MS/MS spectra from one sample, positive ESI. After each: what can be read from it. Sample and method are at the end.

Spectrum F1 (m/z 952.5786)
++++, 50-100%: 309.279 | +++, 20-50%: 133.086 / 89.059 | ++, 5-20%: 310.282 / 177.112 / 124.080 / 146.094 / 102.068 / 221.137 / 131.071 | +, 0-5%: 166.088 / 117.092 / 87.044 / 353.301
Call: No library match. Formula: undetermined. Fragments with one fitting formula: 133.086 C6H13O3+, 131.071 C6H11O3+, 89.059 C4H9O2+. Often a marker: 133.086 (polyethylene glycol unit), 89.059 (polyethylene glycol unit); isomers are possible. Observed at 6.0 min.

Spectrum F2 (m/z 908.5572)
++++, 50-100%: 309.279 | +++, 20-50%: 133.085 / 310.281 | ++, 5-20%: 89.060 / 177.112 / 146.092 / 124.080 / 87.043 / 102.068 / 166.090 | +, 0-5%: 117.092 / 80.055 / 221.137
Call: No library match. Formula: undetermined. Fragments with one fitting formula: 146.092 C5H12N3O2+, 89.060 C4H9O2+. Often a marker: 89.060 (polyethylene glycol unit); isomers are possible. Observed at 6.1 min.

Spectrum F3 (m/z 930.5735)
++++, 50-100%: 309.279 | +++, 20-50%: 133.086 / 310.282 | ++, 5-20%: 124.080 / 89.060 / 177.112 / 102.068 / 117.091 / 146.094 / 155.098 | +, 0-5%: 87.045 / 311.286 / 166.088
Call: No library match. Formula: undetermined. Fragments with one fitting formula: 133.086 C6H13O3+, 89.060 C4H9O2+. Often a marker: 133.086 (polyethylene glycol unit), 89.060 (polyethylene glycol unit); isomers are possible. Observed at 6.1 min.
